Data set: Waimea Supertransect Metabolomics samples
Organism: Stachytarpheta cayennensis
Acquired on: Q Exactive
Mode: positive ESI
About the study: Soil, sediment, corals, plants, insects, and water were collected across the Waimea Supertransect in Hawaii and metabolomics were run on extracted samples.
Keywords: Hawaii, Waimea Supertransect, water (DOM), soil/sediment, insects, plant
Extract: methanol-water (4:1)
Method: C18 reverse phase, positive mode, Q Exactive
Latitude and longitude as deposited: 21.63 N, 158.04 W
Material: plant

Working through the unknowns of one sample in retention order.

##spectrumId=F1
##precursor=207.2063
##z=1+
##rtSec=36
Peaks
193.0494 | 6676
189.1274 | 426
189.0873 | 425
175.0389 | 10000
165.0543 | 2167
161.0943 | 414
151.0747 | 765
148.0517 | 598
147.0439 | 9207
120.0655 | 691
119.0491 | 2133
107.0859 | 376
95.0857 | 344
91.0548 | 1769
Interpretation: Composition C10H27N2O2+; not identified further. This scan alone may not settle the call. Much of the strong signal is not assigned to this ion.

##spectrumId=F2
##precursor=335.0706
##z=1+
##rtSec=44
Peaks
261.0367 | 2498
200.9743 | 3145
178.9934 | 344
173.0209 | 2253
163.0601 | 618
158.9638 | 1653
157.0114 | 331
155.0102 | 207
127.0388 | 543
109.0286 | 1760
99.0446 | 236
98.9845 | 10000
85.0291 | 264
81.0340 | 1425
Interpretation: Fragments with one fitting formula: 163.0601 C6H11O5+, 127.0388 C6H7O3+, 109.0286 C6H5O2+, 81.0340 C5H5O+. No formula scored well. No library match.

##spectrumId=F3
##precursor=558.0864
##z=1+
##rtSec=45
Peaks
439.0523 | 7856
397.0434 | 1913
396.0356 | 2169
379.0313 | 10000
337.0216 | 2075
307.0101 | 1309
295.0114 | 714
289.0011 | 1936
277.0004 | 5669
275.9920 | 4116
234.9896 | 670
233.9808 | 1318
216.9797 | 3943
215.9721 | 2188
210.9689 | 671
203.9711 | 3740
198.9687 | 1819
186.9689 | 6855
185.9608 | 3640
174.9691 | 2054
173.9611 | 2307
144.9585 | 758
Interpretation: Precursor loses C6H10O5 to 396.0356, C12H20O10 to 233.9808. No formula scored well. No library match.

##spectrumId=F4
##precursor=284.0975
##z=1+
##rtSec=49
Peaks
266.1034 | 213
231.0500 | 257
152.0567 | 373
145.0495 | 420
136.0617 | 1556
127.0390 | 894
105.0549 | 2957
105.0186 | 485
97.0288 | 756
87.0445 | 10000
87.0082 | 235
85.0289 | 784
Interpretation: Tentative formulas, best first: C9H18NO9+ 0.86. If right, neutral C9H14O9, [M+NH4]+. Under C9H18NO9+: fragments: 145.0495 C6H9O4+, 127.0390 C6H7O3+, 105.0549 C4H9O3+, 105.0186 C3H5O4+, 97.0288 C5H5O2+, 87.0445 C4H7O2+, 85.0289 C4H5O2+. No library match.

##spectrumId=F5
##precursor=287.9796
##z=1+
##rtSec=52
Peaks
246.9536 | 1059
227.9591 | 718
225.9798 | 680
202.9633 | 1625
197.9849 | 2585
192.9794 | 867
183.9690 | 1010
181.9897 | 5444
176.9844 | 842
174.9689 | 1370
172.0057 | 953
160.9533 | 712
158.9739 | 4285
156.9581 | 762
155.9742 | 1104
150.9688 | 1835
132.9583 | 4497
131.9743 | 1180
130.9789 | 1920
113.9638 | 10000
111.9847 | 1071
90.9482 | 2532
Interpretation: Reads as inorganic or metal-containing ion. Confidence 0.80.

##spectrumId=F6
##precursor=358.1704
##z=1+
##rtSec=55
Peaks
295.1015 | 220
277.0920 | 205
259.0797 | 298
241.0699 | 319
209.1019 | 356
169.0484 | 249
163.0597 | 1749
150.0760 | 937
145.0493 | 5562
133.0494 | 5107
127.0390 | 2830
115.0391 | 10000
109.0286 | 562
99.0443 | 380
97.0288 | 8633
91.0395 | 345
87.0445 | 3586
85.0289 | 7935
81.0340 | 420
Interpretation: Tentatively Gaultherioside, CCOC1OC(COC2OCC(O)C(O)C2O)C(O)C(O)C1O or a related isomer (C13H24O10, [M+NH4]+). Confidence 0.55.
Peak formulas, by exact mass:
163.0597 C6H11O5+
150.0760 C5H12NO4+
145.0493 C6H9O4+
133.0494 C5H9O4+
127.0390 C6H7O3+
115.0391 C5H7O3+
109.0286 C6H5O2+
97.0288 C5H5O2+
87.0445 C4H7O2+
85.0289 C4H5O2+
81.0340 C5H5O+
Structure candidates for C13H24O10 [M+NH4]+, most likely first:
Gaultherioside, CCOC1OC(COC2OCC(O)C(O)C2O)C(O)C(O)C1O 0.55
CCOC1OCC(O)C(O)C1OC1OC(CO)C(O)C(O)C1O 0.04
something else 0.41

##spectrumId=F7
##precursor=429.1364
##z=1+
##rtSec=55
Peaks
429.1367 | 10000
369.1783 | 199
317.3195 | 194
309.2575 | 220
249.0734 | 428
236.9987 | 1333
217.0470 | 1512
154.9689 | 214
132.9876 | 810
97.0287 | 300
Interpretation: Ion formula probably C17H26NaO11+. Another ion of the same compound would help confirm this.

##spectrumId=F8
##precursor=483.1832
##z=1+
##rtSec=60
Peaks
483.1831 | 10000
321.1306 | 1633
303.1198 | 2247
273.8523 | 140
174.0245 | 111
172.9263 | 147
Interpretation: Ion formula probably C21H32NaO11+. This scan alone may not settle the call. Confidence 0.76.
Peak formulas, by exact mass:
483.1831 C21H32NaO11+ (precursor)
321.1306 C15H22NaO6+
303.1198 C15H20NaO5+

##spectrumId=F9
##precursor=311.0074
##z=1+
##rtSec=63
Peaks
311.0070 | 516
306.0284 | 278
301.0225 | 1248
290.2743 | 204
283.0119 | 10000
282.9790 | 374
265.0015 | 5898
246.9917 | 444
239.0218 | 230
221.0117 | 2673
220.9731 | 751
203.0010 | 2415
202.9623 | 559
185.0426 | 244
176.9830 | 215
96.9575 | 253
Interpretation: Ion formula probably C12H8ClN2O6+. Confidence 0.60.
Peak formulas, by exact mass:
311.0070 C12H8ClN2O6+ (precursor)
283.0119 C11H8ClN2O5+ loss of CO
265.0015 C11H6ClN2O4+ loss of CH2O2
221.0117 C10H6ClN2O2+ loss of C2H2O4

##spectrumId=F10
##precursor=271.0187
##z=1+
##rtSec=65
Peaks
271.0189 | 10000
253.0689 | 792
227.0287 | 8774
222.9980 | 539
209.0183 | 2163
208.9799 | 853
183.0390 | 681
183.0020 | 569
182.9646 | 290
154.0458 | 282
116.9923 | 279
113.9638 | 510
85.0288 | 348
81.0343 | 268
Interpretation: Ion formula probably C5H13NaO9P+. Another ion of the same compound would help confirm this. Confidence 0.51.
Peak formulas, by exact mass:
271.0189 C5H13NaO9P+ (precursor)
227.0287 C4H13NaO7P+ loss of CO2
222.9980 C4H9NaO7P+ loss of CH4O2
209.0183 C4H11NaO6P+ loss of CH2O3

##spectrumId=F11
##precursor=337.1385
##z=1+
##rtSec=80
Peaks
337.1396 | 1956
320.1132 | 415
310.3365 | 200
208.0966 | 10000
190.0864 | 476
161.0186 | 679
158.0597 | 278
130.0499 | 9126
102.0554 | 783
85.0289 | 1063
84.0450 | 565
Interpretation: Ion formula probably C16H21N2O6+. Likely class: Carboxylic acids and derivatives. Confidence 0.81.
Peak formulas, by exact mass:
337.1396 C16H21N2O6+ (precursor)
320.1132 C16H18NO6+ loss of NH3
208.0966 C11H14NO3+
190.0864 C11H12NO2+
161.0186 C4H5N2O5+
130.0499 C5H8NO3+
102.0554 C4H8NO2+
85.0289 C4H5O2+
84.0450 C4H6NO+

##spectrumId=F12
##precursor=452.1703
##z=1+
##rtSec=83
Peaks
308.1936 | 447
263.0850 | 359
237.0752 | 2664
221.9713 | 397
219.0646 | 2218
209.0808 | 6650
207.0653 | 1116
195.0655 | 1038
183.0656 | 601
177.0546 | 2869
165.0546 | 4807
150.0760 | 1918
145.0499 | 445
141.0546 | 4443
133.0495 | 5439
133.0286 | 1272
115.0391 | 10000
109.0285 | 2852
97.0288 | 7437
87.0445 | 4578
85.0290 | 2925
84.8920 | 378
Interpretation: Tentative formulas, best first: C25H26NO7+ 0.85. If right, neutral C25H25NO7, [M+H]+. Under C25H26NO7+: assigned ions: 237.0752 C12H13O5+, 219.0646 C12H11O4+, 209.0808 C11H13O4+, 207.0653 C11H11O4+, 195.0655 C10H11O4+, 183.0656 C9H11O4+, 177.0546 C10H9O3+, 165.0546 C9H9O3+, 150.0760 C5H12NO4+, 145.0499 C6H9O4+, 141.0546 C7H9O3+, 133.0495 C5H9O4+, 133.0286 C8H5O2+, 115.0391 C5H7O3+, 109.0285 C6H5O2+, 97.0288 C5H5O2+, 87.0445 C4H7O2+, 85.0290 C4H5O2+. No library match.

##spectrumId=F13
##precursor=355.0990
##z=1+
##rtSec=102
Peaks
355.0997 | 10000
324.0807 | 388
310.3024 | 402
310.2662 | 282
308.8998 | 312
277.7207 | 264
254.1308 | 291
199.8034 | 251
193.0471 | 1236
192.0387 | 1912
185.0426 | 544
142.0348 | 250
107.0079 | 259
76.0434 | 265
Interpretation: Ion formula probably C14H20NaO9+. This scan alone may not settle the call. Confidence 0.64.
Peak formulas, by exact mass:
355.0997 C14H20NaO9+ (precursor)
193.0471 C8H10NaO4+
192.0387 C8H9NaO4+•
185.0426 C6H10NaO5+
Structure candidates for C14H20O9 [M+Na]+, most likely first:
Koaburaside, COc1cc(OC2OC(CO)C(O)C(O)C2O)cc(OC)c1O 0.15
COc1ccc(O)c(OC2OC(CO)C(O)C(O)C2O)c1OC 0.04
something else 0.81

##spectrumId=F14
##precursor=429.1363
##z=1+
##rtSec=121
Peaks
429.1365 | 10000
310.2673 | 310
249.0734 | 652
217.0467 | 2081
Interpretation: Ion formula probably C17H26NaO11+. Confidence 0.88.
Peak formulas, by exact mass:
429.1365 C17H26NaO11+ (precursor)
249.0734 C11H14NaO5+
217.0467 C10H10NaO4+

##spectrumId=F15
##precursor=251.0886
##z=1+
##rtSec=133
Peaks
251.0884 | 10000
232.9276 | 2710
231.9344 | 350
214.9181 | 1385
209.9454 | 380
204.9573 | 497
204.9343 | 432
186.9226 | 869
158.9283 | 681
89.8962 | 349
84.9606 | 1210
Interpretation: Reads as inorganic or metal-containing ion. Confidence 0.80.

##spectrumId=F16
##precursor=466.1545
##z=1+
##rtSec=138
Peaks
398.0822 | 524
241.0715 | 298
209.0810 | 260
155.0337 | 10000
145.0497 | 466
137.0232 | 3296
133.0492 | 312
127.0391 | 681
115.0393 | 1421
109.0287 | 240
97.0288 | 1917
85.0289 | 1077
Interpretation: Tentatively O=C(O)c1ccc(OC2OC(COC3OCC(O)C(O)C3O)C(O)C(O)C2O)c(O)c1 or a related isomer (C18H24O13, [M+NH4]+). Confidence 0.50.
Peak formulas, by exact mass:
155.0337 C7H7O4+
145.0497 C6H9O4+
137.0232 C7H5O3+
127.0391 C6H7O3+
115.0393 C5H7O3+
97.0288 C5H5O2+
85.0289 C4H5O2+

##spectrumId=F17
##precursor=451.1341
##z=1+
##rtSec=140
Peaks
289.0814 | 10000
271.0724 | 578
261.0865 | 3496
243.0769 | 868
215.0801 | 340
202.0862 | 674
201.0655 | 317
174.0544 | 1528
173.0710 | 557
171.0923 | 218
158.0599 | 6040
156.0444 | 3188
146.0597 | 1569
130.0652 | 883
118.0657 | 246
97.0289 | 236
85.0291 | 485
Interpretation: C20H23N2O10+; most likely C20H22N2O10 as [M+H]+. No structure assigned. Confidence 0.85.
Peak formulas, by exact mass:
289.0814 C14H13N2O5+
271.0724 C14H11N2O4+
261.0865 C13H13N2O4+
243.0769 C13H11N2O3+
202.0862 C12H12NO2+
174.0544 C10H8NO2+
173.0710 C10H9N2O+
158.0599 C10H8NO+
156.0444 C10H6NO+
146.0597 C9H8NO+
130.0652 C9H8N+
85.0291 C4H5O2+
Structure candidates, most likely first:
O=C(CC(NC(=O)c1cnc2ccccc2c1)C(=O)O)OC1OC(CO)C(O)C(O)C1O as [M+H]+ (in silico) 0.04
O=C(O)CC(NC(=O)CC1C(=O)N(C2OC(CO)C(O)C(O)C2O)c2ccccc21)C(=O)O as [M+H-H2O]+ 0.04
O=C(O)CC(NC(=O)c1cnc2ccccc2c1)C(=O)OC1OC(CO)C(O)C(O)C1O as [M+H]+ (in silico) 0.03
something else 0.89

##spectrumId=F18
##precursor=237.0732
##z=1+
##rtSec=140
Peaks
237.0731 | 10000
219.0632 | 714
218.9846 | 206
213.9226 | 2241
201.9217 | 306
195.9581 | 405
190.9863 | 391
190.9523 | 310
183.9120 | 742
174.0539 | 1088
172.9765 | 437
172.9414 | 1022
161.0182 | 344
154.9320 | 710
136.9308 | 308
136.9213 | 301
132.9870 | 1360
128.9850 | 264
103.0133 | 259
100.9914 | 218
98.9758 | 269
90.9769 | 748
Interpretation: Reads as inorganic or metal-containing ion. Confidence 0.80.

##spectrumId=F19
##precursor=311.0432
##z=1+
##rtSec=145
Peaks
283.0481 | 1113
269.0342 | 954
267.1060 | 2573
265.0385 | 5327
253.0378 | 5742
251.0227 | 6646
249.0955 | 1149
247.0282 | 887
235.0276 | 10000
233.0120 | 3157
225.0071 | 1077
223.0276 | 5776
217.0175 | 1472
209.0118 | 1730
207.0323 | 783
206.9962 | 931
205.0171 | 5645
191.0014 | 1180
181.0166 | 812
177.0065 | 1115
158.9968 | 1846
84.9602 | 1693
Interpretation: Reads as metal adduct ion. Confidence 0.70.

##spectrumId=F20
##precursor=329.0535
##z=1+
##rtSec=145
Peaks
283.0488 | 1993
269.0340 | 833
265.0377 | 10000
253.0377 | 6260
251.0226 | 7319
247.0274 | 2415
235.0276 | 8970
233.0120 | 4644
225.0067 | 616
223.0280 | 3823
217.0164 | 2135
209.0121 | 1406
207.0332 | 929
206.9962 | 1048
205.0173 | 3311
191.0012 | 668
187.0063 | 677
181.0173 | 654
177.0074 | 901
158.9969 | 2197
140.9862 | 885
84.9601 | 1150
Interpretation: Precursor loses CH2O2 to 283.0488, CH2O2 + H2O to 265.0377. No formula scored well. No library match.

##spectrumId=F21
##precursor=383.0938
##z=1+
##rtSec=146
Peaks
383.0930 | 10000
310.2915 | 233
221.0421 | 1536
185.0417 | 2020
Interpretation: Ion formula probably C15H20NaO10+. Confidence 0.79.
Peak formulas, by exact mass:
383.0930 C15H20NaO10+ (precursor)
221.0421 C9H10NaO5+
185.0417 C6H10NaO5+
Structure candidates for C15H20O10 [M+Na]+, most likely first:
Glucosyringic acid, COc1cc(C(=O)O)cc(OC)c1OC1OC(CO)C(O)C(O)C1O 0.07
Benzoic acid + 1O, 2MeO, O-Hex, COc1cc(C(=O)OC2OC(CO)C(O)C(O)C2O)cc(OC)c1O 0.06
COc1cc(C(=O)OC2OC(CO)C(O)C(O)C2O)cc(O)c1OC 0.06
COc1cc(C(=O)O)c(OC)cc1OC1OC(CO)C(O)C(O)C1O (in silico) 0.03
something else 0.78

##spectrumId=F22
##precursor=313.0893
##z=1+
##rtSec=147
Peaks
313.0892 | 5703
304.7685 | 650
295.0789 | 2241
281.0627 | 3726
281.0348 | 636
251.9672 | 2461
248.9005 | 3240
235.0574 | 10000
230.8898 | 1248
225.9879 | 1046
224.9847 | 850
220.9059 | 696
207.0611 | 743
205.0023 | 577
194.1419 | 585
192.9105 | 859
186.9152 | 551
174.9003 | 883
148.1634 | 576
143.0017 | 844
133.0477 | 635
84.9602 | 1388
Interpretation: Ion formula probably C12H18NaO8+. Another ion of the same compound would help confirm this. Confidence 0.51.
Peak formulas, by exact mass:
313.0892 C12H18NaO8+ (precursor)
295.0789 C12H16NaO7+ loss of H2O
281.0627 C11H14NaO7+ loss of CH4O
235.0574 C10H12NaO5+ loss of C2H6O3
